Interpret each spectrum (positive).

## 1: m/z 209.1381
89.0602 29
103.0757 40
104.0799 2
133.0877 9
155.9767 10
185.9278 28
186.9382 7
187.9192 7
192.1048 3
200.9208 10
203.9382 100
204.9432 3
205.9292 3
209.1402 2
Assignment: Composition C9H21O5+; not identified further. Some main peaks are unassigned, so the spectrum may be mixed. It comes off at 0.2 min.

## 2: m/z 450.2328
83.0496 4 C5H7O+
111.0443 12 C6H7O2+
127.0754 4 C7H11O2+
129.0549 3
155.0701 100
156.0737 10
173.0807 24
217.1069 15 C10H17O5+
389.1808 10 C18H29O9+
390.1906 3
433.1211 3
433.2065 78 C20H33O10+
434.2097 22
435.2199 3
Assignment: [M+NH4]+ of C20H32O10, probably 1,4,7,14,17,20-hexaoxacyclohexacosane-8,13,21,26-tetrone, O=C1CCCCC(=O)OCCOCCOC(=O)CCCCC(=O)OCCOCCO1. Likely class: Carboxylic acids and derivatives. Estimated probability 0.74. It comes off at 0.2 min.
Candidates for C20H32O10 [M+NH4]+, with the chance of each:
- 0.74 1,4,7,14,17,20-hexaoxacyclohexacosane-8,13,21,26-tetrone, O=C1CCCCC(=O)OCCOCCOC(=O)CCCCC(=O)OCCOCCO1
- 0.26 none of these

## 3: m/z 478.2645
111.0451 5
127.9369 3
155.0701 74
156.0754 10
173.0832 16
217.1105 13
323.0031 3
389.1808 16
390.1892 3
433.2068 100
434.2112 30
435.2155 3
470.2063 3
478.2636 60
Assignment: Losses from the precursor: C2H7N to 433.2068. By mass alone: 111.0451 C6H7O2+. Tentative formulas, best first: C26H40NO5S+, score 0.09. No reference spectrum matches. It comes off at 0.2 min.

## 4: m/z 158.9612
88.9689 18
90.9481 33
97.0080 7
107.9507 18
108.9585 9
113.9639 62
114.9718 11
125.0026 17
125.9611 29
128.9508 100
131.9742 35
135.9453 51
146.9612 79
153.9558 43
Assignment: Likely inorganic or metal-containing ion. Estimated probability 0.80. It comes off at 0.2 min.

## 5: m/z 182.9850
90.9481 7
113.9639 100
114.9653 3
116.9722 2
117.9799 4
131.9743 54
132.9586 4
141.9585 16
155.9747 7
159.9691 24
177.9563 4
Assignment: Likely inorganic or metal-containing ion. Estimated probability 0.80. It comes off at 0.2 min.

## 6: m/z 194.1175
89.0603 12
107.0507 4
126.9736 3
131.9528 3
133.0860 4
135.0440 52 C8H7O2+
136.0477 6
142.9802 4
149.9618 5
167.9746 3
170.9730 8
172.9798 4
188.9272 6
194.1175 100 precursor
Assignment: Composition C11H16NO2+; not identified further. A better scan would help confirm this. Estimated probability 0.96. It comes off at 0.2 min.

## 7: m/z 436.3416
112.0488 4
149.0233 100 C8H5O3+
150.0275 6
155.0702 39
156.0738 30
157.0765 6
158.0804 4
167.0365 16
173.0823 6
174.0859 4
210.1991 4
272.8066 4
417.6939 3
Assignment: Ion C26H46NO4+, likely [M+NH4]+ of C26H42O4; structure open. A better scan would help confirm this. Estimated probability 0.78. It comes off at 0.2 min.
Candidates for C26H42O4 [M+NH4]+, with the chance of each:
- 0.07 Dinonyl phthalate, CCCCCCCCCOC(=O)c1ccccc1C(=O)OCCCCCCCCC
- 0.03 dinonan-2-yl benzene-1,3-dicarboxylate, CCCCCCCC(C)OC(=O)c1cccc(C(=O)OC(C)CCCCCCC)c1
- 0.90 none of these

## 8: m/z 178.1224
91.0547 13 C7H7+
102.9497 2
116.9644 1
119.0494 47 C8H7O+
120.0542 5
126.9732 2
132.1040 3
132.9590 4
137.9658 2
141.9610 3
155.9746 15
172.9526 4
174.9849 10
178.1225 100 precursor
Assignment: Tentative composition C11H16NO+. Estimated probability 0.87. It comes off at 0.2 min.

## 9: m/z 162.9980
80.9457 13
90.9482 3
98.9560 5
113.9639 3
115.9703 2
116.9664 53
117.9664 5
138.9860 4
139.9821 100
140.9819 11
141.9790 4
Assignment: Likely inorganic or metal-containing ion. Estimated probability 0.80. It comes off at 0.2 min.

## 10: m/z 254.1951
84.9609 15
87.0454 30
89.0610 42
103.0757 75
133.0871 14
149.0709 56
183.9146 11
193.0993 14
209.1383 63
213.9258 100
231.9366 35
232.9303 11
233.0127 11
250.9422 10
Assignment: Tentative composition C11H28NO5+. Some main peaks are unassigned, so the spectrum may be mixed. It comes off at 0.2 min.

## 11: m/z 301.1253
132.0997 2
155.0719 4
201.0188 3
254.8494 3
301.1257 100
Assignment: Tentative composition C12H22NaO7+. A better scan would help confirm this. It comes off at 0.2 min.

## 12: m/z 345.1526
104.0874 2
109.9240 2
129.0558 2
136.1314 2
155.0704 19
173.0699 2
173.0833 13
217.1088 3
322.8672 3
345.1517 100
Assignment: Composition C14H26NaO8+; not identified further. Another ion of the same compound would help confirm this. It comes off at 0.3 min.

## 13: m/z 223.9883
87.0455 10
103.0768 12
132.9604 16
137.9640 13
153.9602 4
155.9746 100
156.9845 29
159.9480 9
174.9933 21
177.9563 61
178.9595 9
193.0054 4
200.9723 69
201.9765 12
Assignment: Likely inorganic or metal-containing ion. Estimated probability 0.80. It comes off at 0.3 min.

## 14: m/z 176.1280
88.0762 1 C4H10NO+
100.0760 1 C5H10NO+
114.0916 6 C6H12NO+
116.0709 1 C5H10NO2+
128.9508 2
132.1020 10 C6H14NO2+
133.1050 1
135.9456 1
146.9612 1
154.0600 1
154.9418 1
158.1175 2 C8H16NO2+
172.9523 3
176.1281 100 precursor
Assignment: Ion C8H18NO3+, likely [M+H]+ of C8H17NO3; structure open. Estimated probability 0.75. It comes off at 0.3 min.

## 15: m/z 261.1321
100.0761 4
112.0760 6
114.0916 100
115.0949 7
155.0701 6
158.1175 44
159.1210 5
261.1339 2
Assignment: Tentative composition C12H21O6+. A better scan would help confirm this. Some main peaks are unassigned, so the spectrum may be mixed. It comes off at 0.3 min.

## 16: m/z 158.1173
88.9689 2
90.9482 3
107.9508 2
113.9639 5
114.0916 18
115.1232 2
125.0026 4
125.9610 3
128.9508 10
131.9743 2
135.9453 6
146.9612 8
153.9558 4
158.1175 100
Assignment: Composition C8H16NO2+; not identified further. A better scan would help confirm this. It comes off at 0.3 min.

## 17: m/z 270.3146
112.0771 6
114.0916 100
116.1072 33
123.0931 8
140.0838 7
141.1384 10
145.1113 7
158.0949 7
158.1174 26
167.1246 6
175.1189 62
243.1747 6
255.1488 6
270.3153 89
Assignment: Tentative composition C18H40N+. A better scan would help confirm this. Some main peaks are unassigned, so the spectrum may be mixed. It comes off at 0.3 min.

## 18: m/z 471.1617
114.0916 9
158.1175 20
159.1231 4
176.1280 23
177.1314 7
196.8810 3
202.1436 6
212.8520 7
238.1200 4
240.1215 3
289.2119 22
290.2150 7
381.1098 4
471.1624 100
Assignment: Tentative composition C20H32KO10+. Another ion of the same compound would help confirm this. It comes off at 0.3 min.

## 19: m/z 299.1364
102.0917 4 C5H12NO+
112.8959 8
114.0916 20 C6H12NO+
114.8933 5
123.1185 3
157.0972 6 C7H13N2O2+
158.1175 17 C8H16NO2+
180.9040 8
185.0948 4 C8H18KO2+
193.1386 5
196.8810 4
214.8499 7
216.1228 3 C10H18NO4+
299.1361 100 precursor
Assignment: Tentative composition C12H24KN2O4+. Another ion of the same compound would help confirm this. Estimated probability 0.54. It comes off at 0.3 min.

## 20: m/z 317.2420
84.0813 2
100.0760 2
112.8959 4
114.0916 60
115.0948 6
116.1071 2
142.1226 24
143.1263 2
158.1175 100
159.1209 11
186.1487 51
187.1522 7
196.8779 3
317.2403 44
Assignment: Tentative formulas, best first: C16H33N2O4+, score 0.30. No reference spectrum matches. It comes off at 0.3 min.

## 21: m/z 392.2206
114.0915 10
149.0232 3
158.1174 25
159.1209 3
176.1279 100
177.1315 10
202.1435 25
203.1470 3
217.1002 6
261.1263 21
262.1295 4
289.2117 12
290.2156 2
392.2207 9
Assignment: Tentative formulas, best first: C17H34N3O5S+, score 0.16. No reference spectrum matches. It comes off at 0.3 min.

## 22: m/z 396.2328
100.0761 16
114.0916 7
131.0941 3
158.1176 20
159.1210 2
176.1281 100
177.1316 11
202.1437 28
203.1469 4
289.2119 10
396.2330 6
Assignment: Tentative formulas, best first: C20H34N3O3S+, score 0.15. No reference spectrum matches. It comes off at 0.4 min.

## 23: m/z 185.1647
84.0813 1 C5H10N+
86.0970 1 C5H12N+
88.0221 1
100.0772 1 C5H10NO+
114.0916 10 C6H12NO+
115.0953 1
116.9722 1
117.9800 1
119.9767 1
125.0000 1
138.0567 1
142.1226 1 C8H16NO+
151.0754 1
185.1648 100 precursor
Assignment: Tentative composition C10H21N2O+. Estimated probability 0.55. It comes off at 0.4 min.

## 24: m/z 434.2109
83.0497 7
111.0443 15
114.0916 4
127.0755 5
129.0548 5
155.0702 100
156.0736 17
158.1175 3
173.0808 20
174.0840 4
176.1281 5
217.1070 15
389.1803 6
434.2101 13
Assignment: Ion C20H33O10+, likely [M+H]+ of C20H32O10; structure open. The selected precursor is its M+1 isotope peak. Estimated probability 0.83. It comes off at 0.4 min.

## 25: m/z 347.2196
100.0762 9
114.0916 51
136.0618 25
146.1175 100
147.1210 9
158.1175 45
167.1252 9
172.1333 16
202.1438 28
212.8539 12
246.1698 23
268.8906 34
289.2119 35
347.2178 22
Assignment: Tentative formulas, best first: C16H31N2O6+, score 0.08. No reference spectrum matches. It comes off at 0.4 min.

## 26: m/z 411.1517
114.0930 19
133.0608 38 C4H9N2O3+
136.0757 100 C8H10NO+
158.1176 24 C8H16NO2+
167.1251 13
231.0615 12 C8H11N2O6+
233.0917 22 C12H13N2O3+
238.1244 20 C16H16NO+
248.0877 12 C8H14N3O6+
251.1022 17 C12H15N2O4+
279.0969 21 C13H15N2O5+
282.0695 47
282.1515 17
289.2116 16
Assignment: [M+H]+ of C17H22N4O8; a weak lead is Tyr-Asp-Asn, NC(=O)CC(NC(=O)C(CC(=O)O)NC(=O)C(N)Cc1ccc(O)cc1)C(=O)O or something close to it. Likely class: Polypeptides. Estimated probability 0.59. It comes off at 0.4 min.
Candidates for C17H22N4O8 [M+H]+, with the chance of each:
- 0.59 Tyr-Asp-Asn, NC(=O)CC(NC(=O)C(CC(=O)O)NC(=O)C(N)Cc1ccc(O)cc1)C(=O)O
- 0.41 none of these

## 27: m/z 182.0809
91.0547 8 C7H7+ benzyl/tropylium
113.9639 29
116.9664 5
119.0493 25 C8H7O+
123.0442 39 C7H7O2+
130.9819 7
131.9742 15
136.0757 100 C8H10NO+ tyrosine immonium
137.0792 11
147.0440 19 C9H7O2+
159.0130 34
159.9691 6
165.0545 39 C9H9O3+
166.0581 5
Assignment: [M+H]+ of C9H11NO3, probably Tyrosine, NC(Cc1ccc(O)cc1)C(=O)O. Likely class: Carboxylic acids and derivatives. Estimated probability 0.84. It comes off at 0.4 min.
Candidates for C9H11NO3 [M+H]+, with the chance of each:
- 0.84 Tyrosine, NC(Cc1ccc(O)cc1)C(=O)O
- 0.16 none of these

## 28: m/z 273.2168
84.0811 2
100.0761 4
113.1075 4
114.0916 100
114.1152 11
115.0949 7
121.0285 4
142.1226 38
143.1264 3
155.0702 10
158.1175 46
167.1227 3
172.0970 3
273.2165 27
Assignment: Tentative formulas, best first: C14H29N2O3+, score 0.28. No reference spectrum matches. It comes off at 0.5 min.

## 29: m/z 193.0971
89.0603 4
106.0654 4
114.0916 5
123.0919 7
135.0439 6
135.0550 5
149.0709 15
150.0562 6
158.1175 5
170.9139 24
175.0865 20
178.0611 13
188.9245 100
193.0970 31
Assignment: Ion C10H13N2O2+, likely [M+H]+ of C10H12N2O2; structure open. Some main peaks are unassigned, so the spectrum may be mixed. It comes off at 0.5 min.

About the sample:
Sample origin: Homo sapiens
Instrument: Q Exactive
Study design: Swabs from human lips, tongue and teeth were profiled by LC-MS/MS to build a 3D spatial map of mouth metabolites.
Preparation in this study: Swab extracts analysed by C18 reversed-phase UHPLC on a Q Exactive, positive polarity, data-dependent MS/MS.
Method: C18 RP-UHPLC, Q Exactive, positive mode
Material: mouth swab
Study: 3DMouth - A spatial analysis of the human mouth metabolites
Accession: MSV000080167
